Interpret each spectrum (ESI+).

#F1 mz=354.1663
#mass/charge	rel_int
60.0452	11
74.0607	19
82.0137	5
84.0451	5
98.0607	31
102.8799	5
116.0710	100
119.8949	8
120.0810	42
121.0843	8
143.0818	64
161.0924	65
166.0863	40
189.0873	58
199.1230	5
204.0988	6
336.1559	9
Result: Likely Ser-Thr-Phe, CC(O)C(NC(=O)C(N)CO)C(=O)NC(Cc1ccccc1)C(=O)O or a close isomer (C16H23N3O6, [M+H]+). Class: Polypeptides. (p = 0.72). It comes off at 79 s.
Assigned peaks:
336.1559 C16H22N3O5+ (loss of H2O)
204.0988 C7H14N3O4+ (loss of C9H10O2)
199.1230 C13H15N2+ (loss of C3H9NO6)
189.0873 C7H13N2O4+ (loss of C9H11NO2)
166.0863 C9H12NO2+ (loss of C7H12N2O4)
161.0924 C6H13N2O3+ (loss of C10H11NO3)
143.0818 C6H11N2O2+
120.0810 C8H10N+
116.0710 C5H10NO2+
98.0607 C5H8NO+
84.0451 C4H6NO+
74.0607 C3H8NO+
60.0452 C2H6NO+
Possible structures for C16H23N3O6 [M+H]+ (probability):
Ser-Thr-Phe, CC(O)C(NC(=O)C(N)CO)C(=O)NC(Cc1ccccc1)C(=O)O: 0.72
none of these: 0.28

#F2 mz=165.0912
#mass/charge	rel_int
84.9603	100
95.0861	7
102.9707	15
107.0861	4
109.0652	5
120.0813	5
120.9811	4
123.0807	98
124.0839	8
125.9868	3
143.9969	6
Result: Composition C10H13O2+; not identified further. Some main peaks are unassigned, so the spectrum may be mixed. It comes off at 81 s.

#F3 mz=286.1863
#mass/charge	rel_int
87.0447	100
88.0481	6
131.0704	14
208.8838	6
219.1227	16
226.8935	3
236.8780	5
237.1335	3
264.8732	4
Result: Tentative composition C11H28NO7+. (p = 0.71). It comes off at 84 s.
Assigned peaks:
219.1227 C10H19O5+ (loss of CH9NO2)
131.0704 C6H11O3+ (loss of C5H17NO4)
87.0447 C4H7O2+ (loss of C7H21NO5)
Possible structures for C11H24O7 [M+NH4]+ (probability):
COC(O)COCCOCCOCCOCCO: 0.15
none of these: 0.85

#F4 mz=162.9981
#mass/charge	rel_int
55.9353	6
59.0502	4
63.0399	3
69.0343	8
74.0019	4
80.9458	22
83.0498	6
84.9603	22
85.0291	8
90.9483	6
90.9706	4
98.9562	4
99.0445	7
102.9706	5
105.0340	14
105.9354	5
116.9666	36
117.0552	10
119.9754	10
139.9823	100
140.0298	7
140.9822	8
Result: Reads as inorganic or metal-containing ion. This scan alone may not settle the call. (p = 0.78). It comes off at 91 s.

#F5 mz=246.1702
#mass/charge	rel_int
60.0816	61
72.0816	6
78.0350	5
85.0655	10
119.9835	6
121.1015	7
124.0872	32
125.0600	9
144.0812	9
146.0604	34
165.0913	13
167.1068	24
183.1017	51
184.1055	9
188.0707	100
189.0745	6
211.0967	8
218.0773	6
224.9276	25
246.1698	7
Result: Composition C12H24NO4+; not identified further. This scan alone may not settle the call. It comes off at 97 s.

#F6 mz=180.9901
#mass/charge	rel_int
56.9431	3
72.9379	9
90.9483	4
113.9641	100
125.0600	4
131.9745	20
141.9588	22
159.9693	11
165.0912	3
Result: Reads as inorganic or metal-containing ion. This scan alone may not settle the call. (p = 0.78). It comes off at 113 s.

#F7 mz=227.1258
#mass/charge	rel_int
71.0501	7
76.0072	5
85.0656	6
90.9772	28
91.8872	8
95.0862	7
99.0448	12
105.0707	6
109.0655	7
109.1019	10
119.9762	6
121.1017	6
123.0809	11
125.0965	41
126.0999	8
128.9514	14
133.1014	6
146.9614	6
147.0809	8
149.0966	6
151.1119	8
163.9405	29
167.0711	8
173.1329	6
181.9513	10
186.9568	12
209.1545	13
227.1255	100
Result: Tentative composition C10H20NaO4+. The call may need more than this one scan. It comes off at 118 s.

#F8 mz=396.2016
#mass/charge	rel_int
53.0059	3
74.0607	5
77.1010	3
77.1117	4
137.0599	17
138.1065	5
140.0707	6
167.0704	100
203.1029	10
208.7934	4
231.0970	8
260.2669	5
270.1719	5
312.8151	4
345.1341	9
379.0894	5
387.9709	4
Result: Likely formula C20H26O7 ([M+NH4]+, ion C20H30NO7+). (p = 0.71). It comes off at 118 s.
Assigned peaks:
270.1719 C14H24NO4+ (loss of C6H6O3)
167.0704 C9H11O3+
137.0599 C8H9O2+

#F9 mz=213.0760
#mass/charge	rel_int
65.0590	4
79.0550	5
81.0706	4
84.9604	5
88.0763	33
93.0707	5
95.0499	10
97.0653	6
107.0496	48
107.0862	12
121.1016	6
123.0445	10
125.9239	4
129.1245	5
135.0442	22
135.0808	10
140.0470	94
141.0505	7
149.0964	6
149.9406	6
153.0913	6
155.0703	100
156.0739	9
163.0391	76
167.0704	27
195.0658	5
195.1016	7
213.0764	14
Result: [M+H]+ of C10H12O5, probably Danielone, COc1cc(C(=O)CO)cc(OC)c1O. Class: Organooxygen compounds. (p = 0.74). It comes off at 124 s.
Assigned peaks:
213.0764 C10H13O5+ (precursor)
195.0658 C10H11O4+ (loss of H2O)
167.0704 C9H11O3+ (loss of CH2O2)
163.0391 C9H7O3+ (loss of CH6O2)
155.0703 C8H11O3+ (*c1cc(OC)c(O)c(OC)c1)
140.0470 C7H8O3+•
135.0808 C9H11O+ (loss of CH2O4)
135.0442 C8H7O2+ methylenedioxybenzyl or methoxybenzoyl
123.0445 C7H7O2+ (loss of C3H6O3)
107.0862 C8H11+ (loss of C2H2O5)
107.0496 C7H7O+ (loss of C3H6O4)
97.0653 C6H9O+ (loss of C4H4O4)
95.0499 C6H7O+ (loss of C4H6O4)
93.0707 C7H9+ (loss of C3H4O5)
81.0706 C6H9+ (loss of C4H4O5)
79.0550 C6H7+ (loss of C4H6O5)
Possible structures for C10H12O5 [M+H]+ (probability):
Danielone, COc1cc(C(=O)CO)cc(OC)c1O: 0.74
none of these: 0.26

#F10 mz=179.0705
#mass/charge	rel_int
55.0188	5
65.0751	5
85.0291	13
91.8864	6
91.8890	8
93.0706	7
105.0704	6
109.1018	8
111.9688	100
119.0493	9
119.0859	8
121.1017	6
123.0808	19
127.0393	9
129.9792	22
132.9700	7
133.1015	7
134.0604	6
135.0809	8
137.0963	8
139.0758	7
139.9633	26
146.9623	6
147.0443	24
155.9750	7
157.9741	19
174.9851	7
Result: Tentative composition C10H11O3+. This scan alone may not settle the call. Some main peaks are unassigned, so the spectrum may be mixed. It comes off at 127 s.

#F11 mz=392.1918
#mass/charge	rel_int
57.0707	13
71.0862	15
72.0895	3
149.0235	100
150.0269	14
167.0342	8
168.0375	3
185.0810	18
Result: Tentative composition C17H30NO9+. (p = 0.60). It comes off at 127 s.
Assigned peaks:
185.0810 C9H13O4+
167.0342 C8H7O4+
149.0235 C8H5O3+
71.0862 C5H11+
57.0707 C4H9+

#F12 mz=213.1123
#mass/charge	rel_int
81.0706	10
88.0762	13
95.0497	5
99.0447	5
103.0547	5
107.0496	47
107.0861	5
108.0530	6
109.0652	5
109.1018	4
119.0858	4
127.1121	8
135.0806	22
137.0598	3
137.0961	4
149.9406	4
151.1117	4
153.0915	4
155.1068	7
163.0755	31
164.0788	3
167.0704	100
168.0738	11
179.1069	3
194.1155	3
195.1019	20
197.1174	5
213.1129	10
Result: [M+H]+ of C11H16O4; best candidate, uncertain: 4-(3-hydroxypropyl)-2,6-dimethoxyphenol, COc1cc(CCCO)cc(OC)c1O. Class: Phenols. (p = 0.66). It comes off at 130 s.
Assigned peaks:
213.1129 C11H17O4+ (precursor)
195.1019 C11H15O3+ (loss of H2O)
167.0704 C9H11O3+ (loss of C2H6O)
163.0755 C10H11O2+ (loss of CH6O2)
155.1068 C9H15O2+ (loss of C2H2O2)
151.1117 C10H15O+ (loss of CH2O3)
135.0806 C9H11O+ (loss of C2H6O3)
127.1121 C8H15O+ (loss of C3H2O3)
119.0858 C9H11+ (loss of C2H6O4)
109.0652 C7H9O+ (loss of C4H8O3)
107.0861 C8H11+ (loss of C3H6O4)
107.0496 C7H7O+ (loss of C4H10O3)
103.0547 C8H7+ (loss of C3H10O4)
99.0447 C5H7O2+ (loss of C6H10O2)
95.0497 C6H7O+ (loss of C5H10O3)
81.0706 C6H9+ (loss of C5H8O4)
Possible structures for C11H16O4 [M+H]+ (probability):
4-(3-hydroxypropyl)-2,6-dimethoxyphenol, COc1cc(CCCO)cc(OC)c1O: 0.66
none of these: 0.34

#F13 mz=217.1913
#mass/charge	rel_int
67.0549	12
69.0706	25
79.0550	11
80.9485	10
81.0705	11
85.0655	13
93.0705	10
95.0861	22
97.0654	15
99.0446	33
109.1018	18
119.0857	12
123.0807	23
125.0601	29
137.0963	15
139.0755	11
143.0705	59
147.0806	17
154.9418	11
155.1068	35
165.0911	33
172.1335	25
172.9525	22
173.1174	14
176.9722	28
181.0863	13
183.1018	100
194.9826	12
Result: Tentative composition C11H25N2O2+. This ion alone may not settle the call. Some main peaks are unassigned, so the spectrum may be mixed. It comes off at 130 s.

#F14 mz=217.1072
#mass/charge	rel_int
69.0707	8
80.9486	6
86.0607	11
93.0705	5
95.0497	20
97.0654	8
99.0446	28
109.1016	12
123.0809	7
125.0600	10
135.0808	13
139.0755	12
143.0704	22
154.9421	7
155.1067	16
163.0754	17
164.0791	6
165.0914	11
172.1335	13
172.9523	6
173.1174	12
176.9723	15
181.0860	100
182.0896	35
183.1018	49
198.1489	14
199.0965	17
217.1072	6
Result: Likely formula C10H16O5 ([M+H]+, ion C10H17O5+). (p = 0.81). It comes off at 132 s.
Assigned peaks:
217.1072 C10H17O5+ (precursor)
199.0965 C10H15O4+ (loss of H2O)
181.0860 C10H13O3+ (loss of 2 H2O)
173.1174 C9H17O3+ (loss of CO2)
163.0754 C10H11O2+ (loss of 3 H2O)
155.1067 C9H15O2+ (loss of CH2O3)
143.0704 C7H11O3+ (loss of C3H6O2)
139.0755 C8H11O2+ (loss of C2H6O3)
135.0808 C9H11O+ (loss of CH6O4)
125.0600 C7H9O2+ (loss of C3H8O3)
123.0809 C8H11O+ (loss of C2H6O4)
109.1016 C8H13+ (loss of C2H4O5)
99.0446 C5H7O2+ (loss of C5H10O3)
97.0654 C6H9O+ (loss of C4H8O4)
95.0497 C6H7O+ (loss of C4H10O4)
93.0705 C7H9+ (loss of C3H8O5)
69.0707 C5H9+ (loss of C5H8O5)

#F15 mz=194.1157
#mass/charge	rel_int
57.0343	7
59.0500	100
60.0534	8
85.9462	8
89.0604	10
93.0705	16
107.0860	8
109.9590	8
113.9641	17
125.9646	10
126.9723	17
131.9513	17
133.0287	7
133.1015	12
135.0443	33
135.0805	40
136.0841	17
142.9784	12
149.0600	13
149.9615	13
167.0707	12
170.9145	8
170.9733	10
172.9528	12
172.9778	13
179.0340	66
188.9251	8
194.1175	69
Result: Reads as inorganic or metal-containing ion. This scan alone may not settle the call. (p = 0.78). It comes off at 133 s.

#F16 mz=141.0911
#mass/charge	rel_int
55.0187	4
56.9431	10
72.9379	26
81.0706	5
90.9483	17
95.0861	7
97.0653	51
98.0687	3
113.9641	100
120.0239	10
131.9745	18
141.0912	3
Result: Composition C8H13O2+; not identified further. Some main peaks are unassigned, so the spectrum may be mixed. It comes off at 133 s.

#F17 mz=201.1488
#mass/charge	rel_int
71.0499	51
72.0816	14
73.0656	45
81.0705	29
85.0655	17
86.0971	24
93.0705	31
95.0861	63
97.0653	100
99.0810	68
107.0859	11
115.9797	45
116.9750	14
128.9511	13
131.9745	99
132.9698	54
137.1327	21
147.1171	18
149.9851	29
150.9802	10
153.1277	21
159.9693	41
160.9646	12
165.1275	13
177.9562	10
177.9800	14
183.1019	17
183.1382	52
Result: Precursor loses H2O to 183.1382, 2 H2O to 165.1275, 3 H2O to 147.1171, CH2O2 + H2O to 137.1327. Fragments with one fitting formula: 153.1277 C10H17O+, 137.1327 C10H17+, 99.0810 C6H11O+, 97.0653 C6H9O+, 95.0861 C7H11+, 85.0655 C5H9O+, 81.0705 C6H9+. No confident formula. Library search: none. It comes off at 139 s.

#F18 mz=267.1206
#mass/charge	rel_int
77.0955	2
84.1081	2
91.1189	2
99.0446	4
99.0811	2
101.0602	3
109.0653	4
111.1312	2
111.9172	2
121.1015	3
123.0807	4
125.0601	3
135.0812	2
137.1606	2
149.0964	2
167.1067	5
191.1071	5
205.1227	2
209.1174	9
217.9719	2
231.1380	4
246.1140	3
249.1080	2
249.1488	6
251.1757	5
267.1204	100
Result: Likely formula C12H20O5 ([M+Na]+, ion C12H20NaO5+). This scan alone may not settle the call. (p = 0.70). It comes off at 140 s.
Assigned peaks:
267.1204 C12H20NaO5+ (precursor)
209.1174 C12H17O3+ (loss of H3NaO2)
191.1071 C12H15O2+ (loss of H5NaO3)
167.1067 C10H15O2+ (loss of C2H5NaO3)
149.0964 C10H13O+ (loss of C2H7NaO4)
135.0812 C9H11O+ (loss of C3H9NaO4)
125.0601 C7H9O2+ (loss of C5H11NaO3)
123.0807 C8H11O+ (loss of C4H9NaO4)
121.1015 C9H13+ (loss of C3H7NaO5)
109.0653 C7H9O+ (loss of C5H11NaO4)
101.0602 C5H9O2+ (loss of C7H11NaO3)
99.0811 C6H11O+ (loss of C6H9NaO4)
99.0446 C5H7O2+ (loss of C7H13NaO3)

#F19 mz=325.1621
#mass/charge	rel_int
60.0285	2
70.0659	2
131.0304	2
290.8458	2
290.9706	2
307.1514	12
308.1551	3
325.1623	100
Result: Precursor loses H2O to 307.1514. No confident formula. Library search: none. It comes off at 140 s.

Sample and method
Organism or sample type: Homo sapiens
MS platform: Q Exactive
Study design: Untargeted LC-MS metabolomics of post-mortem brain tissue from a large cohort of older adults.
Sample metadata: material: brain tissue
Data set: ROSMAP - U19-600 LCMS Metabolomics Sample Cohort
Tags: brain
